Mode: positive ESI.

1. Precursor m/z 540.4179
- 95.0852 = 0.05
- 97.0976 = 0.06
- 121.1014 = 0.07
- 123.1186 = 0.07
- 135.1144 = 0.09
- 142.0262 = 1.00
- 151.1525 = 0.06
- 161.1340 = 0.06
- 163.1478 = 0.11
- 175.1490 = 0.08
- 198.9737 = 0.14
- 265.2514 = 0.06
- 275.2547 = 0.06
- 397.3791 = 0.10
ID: Low-mass fragments fit 163.1478 C12H19+, 121.1014 C9H13+, 95.0852 C7H11+. No confident formula. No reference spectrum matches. RT 455 s.

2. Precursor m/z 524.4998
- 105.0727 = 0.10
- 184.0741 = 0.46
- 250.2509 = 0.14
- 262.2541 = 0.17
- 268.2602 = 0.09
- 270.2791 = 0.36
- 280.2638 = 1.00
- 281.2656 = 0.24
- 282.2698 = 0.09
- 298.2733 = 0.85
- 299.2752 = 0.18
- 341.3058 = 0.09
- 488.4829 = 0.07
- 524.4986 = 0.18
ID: Tentative formulas, best first: C33H66NO3+ (score 0.64, explains 66%). The first would be C33H65NO3 as [M+H]+. If C33H66NO3+: main product ions: 488.4829 C33H62NO+, 341.3058 C21H41O3+, 298.2733 C18H36NO2+, 280.2638 C18H34NO+, 270.2791 C17H36NO+, 268.2602 C17H34NO+, 262.2541 C18H32N+, 250.2509 C17H32N+. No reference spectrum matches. RT 463 s.

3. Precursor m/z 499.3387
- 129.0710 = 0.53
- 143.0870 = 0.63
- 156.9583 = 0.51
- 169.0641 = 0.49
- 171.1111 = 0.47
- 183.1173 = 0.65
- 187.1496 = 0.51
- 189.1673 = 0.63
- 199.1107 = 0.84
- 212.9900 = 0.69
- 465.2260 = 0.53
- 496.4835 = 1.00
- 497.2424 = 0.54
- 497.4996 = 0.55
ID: Best ion formula, uncertain: C31H47O5+. Some main peaks are unassigned, so the spectrum may be mixed. RT 473 s.

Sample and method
Source given for the study: animalia
Acquired on: maXis
Preparation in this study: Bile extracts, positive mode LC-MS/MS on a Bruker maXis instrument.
Method: positive mode LC-MS/MS, maXis
Material: bile
Title: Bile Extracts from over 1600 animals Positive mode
Tags: Bile Acids, Animals, Bile Salts
Repository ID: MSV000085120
